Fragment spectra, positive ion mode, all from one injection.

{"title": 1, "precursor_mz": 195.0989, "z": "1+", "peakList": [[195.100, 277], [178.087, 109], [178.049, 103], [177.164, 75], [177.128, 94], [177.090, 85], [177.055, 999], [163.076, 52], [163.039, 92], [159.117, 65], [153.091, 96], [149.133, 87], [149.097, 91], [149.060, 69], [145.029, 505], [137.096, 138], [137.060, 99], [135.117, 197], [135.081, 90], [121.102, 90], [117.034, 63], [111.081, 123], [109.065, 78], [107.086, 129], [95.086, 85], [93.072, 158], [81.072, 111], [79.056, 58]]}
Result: Ion formula probably C9H16NaO3+. This ion alone may not settle the call. Some main peaks are unassigned, so the spectrum may be mixed. It comes off at 854 s.

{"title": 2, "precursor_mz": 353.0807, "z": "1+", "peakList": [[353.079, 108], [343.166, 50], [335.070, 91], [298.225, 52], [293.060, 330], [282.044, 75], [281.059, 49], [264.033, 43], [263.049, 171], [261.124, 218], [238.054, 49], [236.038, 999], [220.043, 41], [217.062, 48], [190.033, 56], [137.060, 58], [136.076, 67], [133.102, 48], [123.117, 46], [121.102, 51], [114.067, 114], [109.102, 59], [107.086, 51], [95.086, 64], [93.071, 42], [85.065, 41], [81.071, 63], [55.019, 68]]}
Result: Formula candidates: C15H17N2O6S+ (80% of fragment height). The first would be C15H16N2O6S as [M+H]+. If C15H17N2O6S+: fragments: 293.060 C13H13N2O4S+, 282.044 C12H12NO5S+, 263.049 C12H11N2O3S+, 261.124 C14H17N2O3+, 238.054 C11H12NO3S+, 236.038 C11H10NO3S+, 220.043 C11H10NO2S+, 217.062 C11H9N2O3+, 190.033 C10H8NOS+, 137.060 C8H9O2+, 136.076 C8H10NO+, 133.102 C10H13+, 121.102 C9H13+, 109.102 C8H13+, 107.086 C8H11+, 95.086 C7H11+, 93.071 C7H9+, 85.065 C5H9O+, 81.071 C6H9+, 55.019 C3H3O+. Losses from the precursor: C2H4O2 to 293.060. It comes off at 854 s.

{"title": 3, "precursor_mz": 373.1287, "z": "1+", "peakList": [[355.119, 124, "C20H19O6+"], [337.108, 165, "C20H17O5+"], [328.128, 22], [327.124, 569, "C19H19O5+"], [309.113, 64, "C19H17O4+"], [308.260, 32], [295.097, 34], [287.008, 37], [285.113, 48, "C17H17O4+"], [219.066, 479, "C12H11O4+"], [203.071, 57, "C12H11O3+"], [200.129, 74], [191.071, 95, "C11H11O3+"], [154.123, 47], [146.061, 35], [137.060, 999, "C8H9O2+"], [123.117, 24], [121.102, 27], [109.102, 37], [109.065, 25], [107.086, 28], [95.086, 33], [95.050, 25], [93.071, 22], [91.058, 45], [81.071, 34], [74.025, 43], [73.048, 37]]}
Result: Likely formula C20H20O7 ([M+H]+, ion C20H21O7+). Confidence 0.81. It comes off at 855 s.

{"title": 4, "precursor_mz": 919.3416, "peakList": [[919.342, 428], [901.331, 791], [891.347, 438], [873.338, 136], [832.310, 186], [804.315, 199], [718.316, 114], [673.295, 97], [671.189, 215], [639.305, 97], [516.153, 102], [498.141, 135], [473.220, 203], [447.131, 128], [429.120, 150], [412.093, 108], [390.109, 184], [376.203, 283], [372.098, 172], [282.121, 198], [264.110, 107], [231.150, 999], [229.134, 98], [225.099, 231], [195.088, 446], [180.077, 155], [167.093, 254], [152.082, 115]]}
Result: Losses from the precursor: H2O to 901.331, CO to 891.347, CH2O2 to 873.338. Small ions: 152.082 C7H10N3O+. It comes off at 856 s.

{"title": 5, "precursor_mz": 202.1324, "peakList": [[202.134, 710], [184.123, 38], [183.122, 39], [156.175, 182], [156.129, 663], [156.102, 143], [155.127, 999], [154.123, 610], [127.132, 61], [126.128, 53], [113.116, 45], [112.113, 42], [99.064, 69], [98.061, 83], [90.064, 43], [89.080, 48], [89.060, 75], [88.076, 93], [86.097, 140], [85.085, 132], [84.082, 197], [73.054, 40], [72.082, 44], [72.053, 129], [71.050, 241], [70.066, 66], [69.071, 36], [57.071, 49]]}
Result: Small ions: 126.128 C8H16N+, 86.097 C5H12N+, 84.082 C5H10N+, 70.066 C4H8N+. Possible markers: 84.082 (lysine or pipecolate immonium). It comes off at 857 s.

{"title": 6, "precursor_mz": 383.0915, "z": "1+", "peakList": [[383.093, 13, "precursor"], [365.081, 222, "C16H17N2O6S+"], [364.213, 11], [337.086, 85, "C15H17N2O5S+"], [332.101, 12], [329.212, 23], [321.055, 16], [319.075, 53, "C15H15N2O4S+"], [303.171, 24], [293.096, 24], [293.060, 72, "C13H13N2O4S+"], [282.044, 164, "C12H12NO5S+"], [271.207, 21], [264.033, 51, "C12H10NO4S+"], [254.204, 22], [253.196, 26], [238.054, 33], [237.042, 29], [236.038, 999, "C11H10NO3S+"], [220.043, 18], [212.038, 94, "C9H10NO3S+"], [190.033, 64, "C10H8NOS+"], [180.103, 152, "C10H14NO2+"], [178.033, 15], [124.076, 17], [102.056, 61, "C4H8NO2+"], [74.061, 30], [56.050, 21]]}
Result: Likely formula C16H18N2O7S ([M+H]+, ion C16H19N2O7S+). Confidence 0.81. It comes off at 857 s.

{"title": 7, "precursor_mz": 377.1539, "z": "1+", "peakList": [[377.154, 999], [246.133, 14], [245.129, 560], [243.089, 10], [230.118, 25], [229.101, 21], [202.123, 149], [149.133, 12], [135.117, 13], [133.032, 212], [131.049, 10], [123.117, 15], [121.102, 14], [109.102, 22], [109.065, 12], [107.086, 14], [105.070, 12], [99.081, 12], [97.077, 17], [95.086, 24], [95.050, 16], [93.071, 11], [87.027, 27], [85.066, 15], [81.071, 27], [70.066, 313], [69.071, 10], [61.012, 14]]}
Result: Formula candidates: C19H25N2O4S+ (100% of fragment height). The first would be C19H24N2O4S as [M+H]+. If C19H25N2O4S+: fragment formulas: 245.129 C14H17N2O2+, 230.118 C14H16NO2+, 202.123 C13H16NO+, 133.032 C5H9O2S+, 95.086 C7H11+, 87.027 C4H7S+, 81.071 C6H9+, 70.066 C4H8N+. It comes off at 860 s.

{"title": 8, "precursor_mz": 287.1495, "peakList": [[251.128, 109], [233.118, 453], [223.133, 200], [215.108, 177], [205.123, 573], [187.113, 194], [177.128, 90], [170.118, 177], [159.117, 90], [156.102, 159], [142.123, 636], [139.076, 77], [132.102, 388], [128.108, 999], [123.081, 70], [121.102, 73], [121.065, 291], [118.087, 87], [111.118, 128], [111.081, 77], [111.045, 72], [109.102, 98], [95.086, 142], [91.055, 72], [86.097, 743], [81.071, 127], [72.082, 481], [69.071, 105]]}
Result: Losses from the precursor: 2 H2O to 251.128, 3 H2O to 233.118, CH2O2 + H2O to 223.133, C6H8O6 to 111.118. Small ions: 170.118 C9H16NO2+, 156.102 C8H14NO2+, 142.123 C8H16NO+, 132.102 C6H14NO2+, 128.108 C7H14NO+, 123.081 C8H11O+, 121.102 C9H13+, 121.065 C8H9O+, 118.087 C5H12NO2+, 111.118 C8H15+, 111.081 C7H11O+, 111.045 C6H7O2+, 109.102 C8H13+, 95.086 C7H11+, 91.055 C7H7+, 86.097 C5H12N+, 81.071 C6H9+, 72.082 C4H10N+, 69.071 C5H9+. Possible markers: 86.097 (leucine or isoleucine immonium). It comes off at 861 s.

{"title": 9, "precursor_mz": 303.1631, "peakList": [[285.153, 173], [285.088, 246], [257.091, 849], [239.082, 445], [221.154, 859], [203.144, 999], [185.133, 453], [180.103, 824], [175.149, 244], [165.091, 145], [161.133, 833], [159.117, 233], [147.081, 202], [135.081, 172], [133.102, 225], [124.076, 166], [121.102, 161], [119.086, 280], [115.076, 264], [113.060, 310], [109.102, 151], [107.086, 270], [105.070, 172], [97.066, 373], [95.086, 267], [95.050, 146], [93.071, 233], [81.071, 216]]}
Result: Losses from the precursor: H2O to 285.153. Small ions: 161.133 C12H17+, 159.117 C12H15+, 133.102 C10H13+, 121.102 C9H13+, 119.086 C9H11+, 115.076 C6H11O2+, 113.060 C6H9O2+, 109.102 C8H13+, 107.086 C8H11+, 105.070 C8H9+, 97.066 C6H9O+, 95.086 C7H11+, 95.050 C6H7O+, 93.071 C7H9+, 81.071 C6H9+. It comes off at 863 s.

{"title": 10, "precursor_mz": 199.0970, "peakList": [[181.123, 90], [181.087, 74, "C10H13O3+"], [163.112, 52], [163.076, 294, "C10H11O2+"], [154.123, 536], [153.128, 53], [153.092, 85, "C9H13O2+"], [139.112, 55], [139.076, 44, "C8H11O2+"], [135.117, 55], [135.081, 999, "C9H11O+"], [125.097, 78, "C8H13O+"], [123.081, 88, "C8H11O+"], [121.102, 93, "C9H13+"], [111.117, 164, "C8H15+"], [111.081, 49, "C7H11O+"], [111.045, 65, "C6H7O2+"], [109.102, 55, "C8H13+"], [107.086, 414, "C8H11+"], [97.066, 80, "C6H9O+"], [95.086, 59, "C7H11+"], [93.071, 69, "C7H9+"], [84.082, 74], [83.086, 58, "C6H11+"], [81.071, 57, "C6H9+"], [79.055, 45, "C6H7+"], [71.050, 104, "C4H7O+"], [69.071, 206, "C5H9+"]]}
Result: Likely formula C10H14O4 ([M+H]+, ion C10H15O4+). Confidence 0.87. It comes off at 863 s.

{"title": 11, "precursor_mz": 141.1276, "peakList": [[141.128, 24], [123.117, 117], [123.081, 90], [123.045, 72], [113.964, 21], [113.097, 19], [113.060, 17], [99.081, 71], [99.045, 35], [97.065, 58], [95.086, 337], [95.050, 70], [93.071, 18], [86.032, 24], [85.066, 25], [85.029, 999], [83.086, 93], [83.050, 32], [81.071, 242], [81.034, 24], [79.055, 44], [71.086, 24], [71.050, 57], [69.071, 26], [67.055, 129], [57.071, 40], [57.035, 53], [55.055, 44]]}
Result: Likely formula C9H16O ([M+H]+, ion C9H17O+). It comes off at 864 s.

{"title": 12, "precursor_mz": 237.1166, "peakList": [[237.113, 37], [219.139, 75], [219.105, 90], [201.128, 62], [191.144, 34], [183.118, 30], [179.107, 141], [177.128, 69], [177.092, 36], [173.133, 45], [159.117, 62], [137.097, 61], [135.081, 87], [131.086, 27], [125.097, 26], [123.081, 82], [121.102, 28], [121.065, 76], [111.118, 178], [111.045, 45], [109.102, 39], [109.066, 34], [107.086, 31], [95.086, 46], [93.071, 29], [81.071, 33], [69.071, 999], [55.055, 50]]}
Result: Small ions: 159.117 C12H15+, 111.118 C8H15+, 69.071 C5H9+. It comes off at 865 s.

{"title": 13, "precursor_mz": 267.1204, "z": "1+", "peakList": [[267.121, 999, "precursor"], [231.139, 47], [222.125, 82], [209.118, 37, "C12H17O3+"], [203.143, 45], [193.135, 68], [193.099, 80], [189.128, 37], [189.055, 33], [185.133, 33], [179.083, 40], [161.096, 33, "C11H13O+"], [149.096, 33, "C10H13O+"], [139.076, 33, "C8H11O2+"], [135.081, 36, "C9H11O+"], [133.101, 39, "C10H13+"], [123.081, 69, "C8H11O+"], [121.102, 49, "C9H13+"], [119.086, 46, "C9H11+"], [113.060, 72, "C6H9O2+"], [111.081, 33, "C7H11O+"], [109.102, 41, "C8H13+"], [109.065, 39, "C7H9O+"], [107.086, 49, "C8H11+"], [97.066, 48, "C6H9O+"], [95.086, 57, "C7H11+"], [93.071, 37, "C7H9+"], [81.071, 36, "C6H9+"]]}
Result: Likely formula C12H20O5 ([M+Na]+, ion C12H20NaO5+). This ion alone may not settle the call. Confidence 0.87. It comes off at 868 s.

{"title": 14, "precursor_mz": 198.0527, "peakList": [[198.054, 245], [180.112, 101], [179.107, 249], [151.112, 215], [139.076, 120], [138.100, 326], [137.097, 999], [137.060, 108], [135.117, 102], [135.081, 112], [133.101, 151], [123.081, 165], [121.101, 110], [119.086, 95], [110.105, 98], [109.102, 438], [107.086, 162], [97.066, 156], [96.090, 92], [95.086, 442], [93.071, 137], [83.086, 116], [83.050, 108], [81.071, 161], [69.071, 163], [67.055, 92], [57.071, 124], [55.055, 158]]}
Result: Small ions: 83.050 C5H7O+. It comes off at 869 s.

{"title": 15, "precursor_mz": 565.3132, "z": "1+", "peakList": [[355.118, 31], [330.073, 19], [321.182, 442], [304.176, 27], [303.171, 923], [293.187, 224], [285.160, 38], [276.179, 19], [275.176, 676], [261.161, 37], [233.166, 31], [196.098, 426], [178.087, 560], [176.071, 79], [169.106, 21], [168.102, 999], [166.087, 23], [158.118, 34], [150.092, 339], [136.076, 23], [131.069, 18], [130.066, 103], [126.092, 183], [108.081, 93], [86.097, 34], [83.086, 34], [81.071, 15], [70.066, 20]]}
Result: Formula candidates: C29H45N2O9+ (96% of fragment height). Small ions: 130.066 C9H8N+, 126.092 C7H12NO+, 108.081 C7H10N+. It comes off at 869 s.

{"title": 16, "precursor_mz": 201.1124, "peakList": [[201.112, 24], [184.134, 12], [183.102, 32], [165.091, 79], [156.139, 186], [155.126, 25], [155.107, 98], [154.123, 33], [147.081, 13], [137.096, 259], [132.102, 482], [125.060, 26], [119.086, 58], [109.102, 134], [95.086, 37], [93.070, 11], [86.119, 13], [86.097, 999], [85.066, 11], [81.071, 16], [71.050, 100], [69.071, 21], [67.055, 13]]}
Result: Losses from the precursor: CH2O2 + H2O to 137.096. Small ions: 132.102 C6H14NO2+, 109.102 C8H13+, 71.050 C4H7O+. It comes off at 870 s.

{"title": 17, "precursor_mz": 208.1545, "peakList": [[191.128, 42, "C9H19O4+"], [191.107, 66], [181.123, 43], [174.121, 23], [173.118, 999, "C9H17O3+"], [163.112, 89], [162.055, 27], [153.128, 24], [149.097, 85], [145.102, 35], [135.117, 33], [131.086, 22], [123.081, 29], [121.102, 29], [119.086, 15], [117.092, 84, "C6H13O2+"], [111.081, 51, "C7H11O+"], [111.045, 149, "C6H7O2+"], [109.102, 16], [107.086, 20], [99.081, 779, "C6H11O+"], [93.071, 29], [83.050, 42, "C5H7O+"], [81.071, 27], [79.055, 17], [71.086, 390, "C5H11+"], [67.055, 31], [57.034, 23]]}
Result: Tentatively [(2R)-2,3-dihydroxypropyl] hexanoate, CCCCCC(=O)OCC(O)CO (C9H18O4, [M+NH4]+). Confidence 0.52. It comes off at 870 s.
Structure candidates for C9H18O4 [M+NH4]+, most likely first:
- [(2R)-2,3-dihydroxypropyl] hexanoate, CCCCCC(=O)OCC(O)CO: 0.52
- not listed: 0.48

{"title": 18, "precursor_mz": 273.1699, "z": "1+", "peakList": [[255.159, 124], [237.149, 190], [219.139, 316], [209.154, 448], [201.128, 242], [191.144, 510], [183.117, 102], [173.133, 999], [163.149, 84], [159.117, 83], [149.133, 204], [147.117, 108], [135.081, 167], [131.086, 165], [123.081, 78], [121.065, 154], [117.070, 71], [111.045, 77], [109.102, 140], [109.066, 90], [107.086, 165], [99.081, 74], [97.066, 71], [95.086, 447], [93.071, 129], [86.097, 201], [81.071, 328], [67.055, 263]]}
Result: Losses from the precursor: H2O to 255.159, 2 H2O to 237.149, 3 H2O to 219.139, CH2O2 + H2O to 209.154. Small ions: 163.149 C12H19+, 149.133 C11H17+, 123.081 C8H11O+, 111.045 C6H7O2+, 109.102 C8H13+, 109.066 C7H9O+, 107.086 C8H11+, 99.081 C6H11O+, 97.066 C6H9O+, 95.086 C7H11+, 93.071 C7H9+, 86.097 C5H12N+, 81.071 C6H9+, 67.055 C5H7+. Possible markers: 86.097 (leucine or isoleucine immonium). It comes off at 871 s.

{"title": 19, "precursor_mz": 319.2120, "z": "1+", "peakList": [[301.217, 489], [273.222, 591], [265.180, 294], [255.211, 999], [247.170, 703, "C16H23O2+"], [237.186, 349, "C15H25O2+"], [229.159, 330, "C16H21O+"], [219.175, 361, "C15H23O+"], [211.149, 251], [201.165, 804, "C15H21+"], [194.082, 232], [166.087, 311], [159.117, 245, "C12H15+"], [153.091, 264, "C9H13O2+"], [149.096, 298, "C10H13O+"], [148.076, 377], [145.102, 357, "C11H13+"], [139.076, 387, "C8H11O2+"], [137.097, 235, "C9H13O+"], [135.117, 390, "C10H15+"], [133.102, 220, "C10H13+"], [123.117, 248, "C9H15+"], [121.102, 367, "C9H13+"], [119.086, 234, "C9H11+"], [109.102, 946, "C8H13+"], [95.086, 942, "C7H11+"], [81.071, 776, "C6H9+"], [67.055, 256, "C5H7+"]]}
Result: Ion formula probably C16H31O6+. This ion alone may not settle the call. Confidence 0.89. It comes off at 871 s.

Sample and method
Organism or sample type: Mus musculus
MS platform: Q-Exactive
Study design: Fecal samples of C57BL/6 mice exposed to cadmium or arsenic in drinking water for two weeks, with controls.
Medium: drinking water
Method: nanoLC Q-Exactive positive DDA
Strain: C57BL/6
Material: feces
Time: 2 weeks exposure
Dataset: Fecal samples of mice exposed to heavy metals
